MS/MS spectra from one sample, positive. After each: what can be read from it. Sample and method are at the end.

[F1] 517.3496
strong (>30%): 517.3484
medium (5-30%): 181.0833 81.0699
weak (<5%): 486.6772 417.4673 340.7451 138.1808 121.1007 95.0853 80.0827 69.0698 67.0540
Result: Ion formula probably C29H50NaO6+. (p = 0.74). Collision energy 27.5.
Peak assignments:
- 67.0540 C5H7+
- 69.0698 C5H9+
- 81.0699 C6H9+
- 95.0853 C7H11+
- 121.1007 C9H13+
- 181.0833 C8H14NaO3+
- 517.3484 C29H50NaO6+ (precursor)

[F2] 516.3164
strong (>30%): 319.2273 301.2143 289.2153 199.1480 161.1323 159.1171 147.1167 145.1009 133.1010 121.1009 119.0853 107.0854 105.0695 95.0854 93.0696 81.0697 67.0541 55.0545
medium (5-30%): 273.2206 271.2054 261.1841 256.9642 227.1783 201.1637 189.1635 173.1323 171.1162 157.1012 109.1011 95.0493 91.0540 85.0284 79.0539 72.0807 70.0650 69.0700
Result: Ion formula probably C26H46NO9+. (p = 0.68). Collision energy 27.5.
Peak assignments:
- 55.0545 C4H7+
- 67.0541 C5H7+
- 69.0700 C5H9+
- 79.0539 C6H7+
- 81.0697 C6H9+
- 85.0284 C4H5O2+
- 91.0540 C7H7+
- 93.0696 C7H9+
- 95.0493 C6H7O+
- 95.0854 C7H11+
- 105.0695 C8H9+
- 107.0854 C8H11+
- 109.1011 C8H13+
- 119.0853 C9H11+
- 121.1009 C9H13+
- 133.1010 C10H13+
- 145.1009 C11H13+
- 147.1167 C11H15+
- 157.1012 C12H13+
- 159.1171 C12H15+
- 161.1323 C12H17+
- 171.1162 C13H15+
- 173.1323 C13H17+
- 189.1635 C14H21+
- 199.1480 C15H19+
- 201.1637 C15H21+
- 227.1783 C17H23+
- 261.1841 C17H25O2+
- 271.2054 C19H27O+
- 273.2206 C19H29O+
- 289.2153 C19H29O2+
- 319.2273 C20H31O3+

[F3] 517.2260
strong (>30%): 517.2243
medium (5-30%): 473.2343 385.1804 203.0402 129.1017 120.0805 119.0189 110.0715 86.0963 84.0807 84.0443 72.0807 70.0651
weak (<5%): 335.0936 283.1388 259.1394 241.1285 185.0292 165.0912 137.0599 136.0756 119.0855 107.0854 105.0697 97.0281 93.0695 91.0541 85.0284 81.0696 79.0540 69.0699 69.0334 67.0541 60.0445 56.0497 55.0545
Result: Neutral losses: CO2 to 473.2343. Low-mass fragments fit 165.0912 C10H13O2+, 137.0599 C8H9O2+, 136.0756 C8H10NO+, 129.1017 C6H13N2O+, 120.0805 C8H10N+, 119.0855 C9H11+, 107.0854 C8H11+, 105.0697 C8H9+, 97.0281 C5H5O2+, 93.0695 C7H9+, 91.0541 C7H7+, 86.0963 C5H12N+, 85.0284 C4H5O2+, 84.0807 C5H10N+, 84.0443 C4H6NO+, 81.0696 C6H9+, 79.0540 C6H7+, 72.0807 C4H10N+, 70.0651 C4H8N+, 69.0699 C5H9+, 69.0334 C4H5O+, 67.0541 C5H7+, 60.0445 C2H6NO+, 56.0497 C3H6N+, 55.0545 C4H7+. No confident formula. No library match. Collision energy 27.5.

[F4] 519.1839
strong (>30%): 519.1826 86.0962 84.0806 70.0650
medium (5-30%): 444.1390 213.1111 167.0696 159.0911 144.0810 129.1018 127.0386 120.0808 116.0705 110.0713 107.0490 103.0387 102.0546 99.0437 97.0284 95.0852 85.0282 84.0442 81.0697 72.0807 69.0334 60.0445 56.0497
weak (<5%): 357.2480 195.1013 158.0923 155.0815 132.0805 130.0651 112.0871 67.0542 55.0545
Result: Low-mass fragments fit 159.0911 C10H11N2+, 158.0923 C6H12N3O2+, 155.0815 C7H11N2O2+, 144.0810 C10H10N+, 132.0805 C9H10N+, 130.0651 C9H8N+, 129.1018 C6H13N2O+, 127.0386 C6H7O3+, 120.0808 C8H10N+, 116.0705 C5H10NO2+, 112.0871 C5H10N3+, 110.0713 C5H8N3+, 107.0490 C7H7O+, 103.0387 C4H7O3+, 102.0546 C4H8NO2+, 99.0437 C5H7O2+, 97.0284 C5H5O2+, 95.0852 C7H11+, 86.0962 C5H12N+, 85.0282 C4H5O2+, 84.0806 C5H10N+, 84.0442 C4H6NO+, 81.0697 C6H9+, 72.0807 C4H10N+, 70.0650 C4H8N+, 69.0334 C4H5O+, 67.0542 C5H7+, 60.0445 C2H6NO+, 56.0497 C3H6N+, 55.0545 C4H7+. No confident formula. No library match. Collision energy 27.5.

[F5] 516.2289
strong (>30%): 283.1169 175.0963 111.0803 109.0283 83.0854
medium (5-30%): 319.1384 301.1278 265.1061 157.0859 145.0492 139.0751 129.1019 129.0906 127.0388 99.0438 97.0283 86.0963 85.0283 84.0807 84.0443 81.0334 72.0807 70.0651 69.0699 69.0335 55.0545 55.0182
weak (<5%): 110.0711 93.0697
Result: Likely formula C20H34O14 ([M+NH4]+, ion C20H38NO14+). (p = 0.80). Collision energy 27.5.
Chance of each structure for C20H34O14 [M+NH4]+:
- O=C(O)CCCCCCC(=O)OCC1OC(OC2C(CO)OC(O)C(O)C2O)C(O)C(O)C1O: 14%
- CCCC(=O)OC(CC)C(=O)OCC1OC(OC2(CO)OC(CO)C(O)C2O)C(O)C(O)C1O: 7%
- OCC1OC(OCC2OCC=CCOC2COC2OC(CO)C(O)C(O)C2O)C(O)C(O)C1O: 6%
- none of these: 73%
Peak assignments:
- 55.0182 C3H3O+
- 55.0545 C4H7+
- 69.0335 C4H5O+
- 69.0699 C5H9+
- 81.0334 C5H5O+
- 83.0854 C6H11+
- 85.0283 C4H5O2+
- 93.0697 C7H9+
- 97.0283 C5H5O2+
- 99.0438 C5H7O2+
- 109.0283 C6H5O2+
- 111.0803 C7H11O+
- 127.0388 C6H7O3+
- 129.0906 C7H13O2+
- 139.0751 C8H11O2+
- 145.0492 C6H9O4+
- 157.0859 C8H13O3+
- 175.0963 C8H15O4+
- 265.1061 C14H17O5+
- 283.1169 C14H19O6+
- 319.1384 C14H23O8+

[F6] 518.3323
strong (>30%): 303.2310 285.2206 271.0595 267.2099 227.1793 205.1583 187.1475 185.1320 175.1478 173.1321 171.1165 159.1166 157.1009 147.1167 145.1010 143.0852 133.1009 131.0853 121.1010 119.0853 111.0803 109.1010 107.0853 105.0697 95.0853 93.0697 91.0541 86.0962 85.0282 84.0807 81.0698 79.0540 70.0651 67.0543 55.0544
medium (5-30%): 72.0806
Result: Ion formula probably C26H48NO9+. (p = 0.57). Collision energy 27.5.
Peak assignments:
- 55.0544 C4H7+
- 67.0543 C5H7+
- 79.0540 C6H7+
- 81.0698 C6H9+
- 85.0282 C4H5O2+
- 91.0541 C7H7+
- 93.0697 C7H9+
- 95.0853 C7H11+
- 105.0697 C8H9+
- 107.0853 C8H11+
- 109.1010 C8H13+
- 111.0803 C7H11O+
- 119.0853 C9H11+
- 121.1010 C9H13+
- 131.0853 C10H11+
- 133.1009 C10H13+
- 143.0852 C11H11+
- 145.1010 C11H13+
- 147.1167 C11H15+
- 157.1009 C12H13+
- 159.1166 C12H15+
- 171.1165 C13H15+
- 173.1321 C13H17+
- 175.1478 C13H19+
- 185.1320 C14H17+
- 187.1475 C14H19+
- 205.1583 C14H21O+
- 227.1793 C17H23+
- 267.2099 C20H27+

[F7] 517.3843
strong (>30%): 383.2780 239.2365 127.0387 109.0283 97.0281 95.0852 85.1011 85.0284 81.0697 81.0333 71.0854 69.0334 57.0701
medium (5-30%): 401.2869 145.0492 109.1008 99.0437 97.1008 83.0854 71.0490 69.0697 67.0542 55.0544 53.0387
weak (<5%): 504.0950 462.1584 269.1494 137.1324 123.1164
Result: Low-mass fragments fit 145.0492 C6H9O4+, 127.0387 C6H7O3+, 109.1008 C8H13+, 109.0283 C6H5O2+, 99.0437 C5H7O2+, 97.1008 C7H13+, 97.0281 C5H5O2+, 95.0852 C7H11+, 85.1011 C6H13+, 85.0284 C4H5O2+, 83.0854 C6H11+, 81.0697 C6H9+, 81.0333 C5H5O+, 71.0854 C5H11+, 71.0490 C4H7O+, 69.0697 C5H9+, 69.0334 C4H5O+, 67.0542 C5H7+, 57.0701 C4H9+, 55.0544 C4H7+, 53.0387 C4H5+. No confident formula. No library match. Collision energy 27.5.

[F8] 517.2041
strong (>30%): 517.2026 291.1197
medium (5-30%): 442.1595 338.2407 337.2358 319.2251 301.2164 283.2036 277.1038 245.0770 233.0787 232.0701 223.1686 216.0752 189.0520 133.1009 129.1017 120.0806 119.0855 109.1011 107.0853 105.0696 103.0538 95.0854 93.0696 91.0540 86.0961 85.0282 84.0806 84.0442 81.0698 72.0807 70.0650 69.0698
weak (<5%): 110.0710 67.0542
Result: Low-mass fragments fit 133.1009 C10H13+, 129.1017 C6H13N2O+, 120.0806 C8H10N+, 119.0855 C9H11+, 110.0710 C5H8N3+, 109.1011 C8H13+, 107.0853 C8H11+, 105.0696 C8H9+, 103.0538 C8H7+, 95.0854 C7H11+, 93.0696 C7H9+, 91.0540 C7H7+, 86.0961 C5H12N+, 85.0282 C4H5O2+, 84.0806 C5H10N+, 84.0442 C4H6NO+, 81.0698 C6H9+, 72.0807 C4H10N+, 70.0650 C4H8N+, 69.0698 C5H9+, 67.0542 C5H7+. Tentative formulas, best first: C23H29N6O8+ (score 0.09, explains 91%). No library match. Collision energy 27.5.

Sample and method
Source given for the study: Manihot esculenta
Acquired on: Q Exactive
Study: Reference metabolome of Manihot esculenta, several tissues, redundant spectra removed
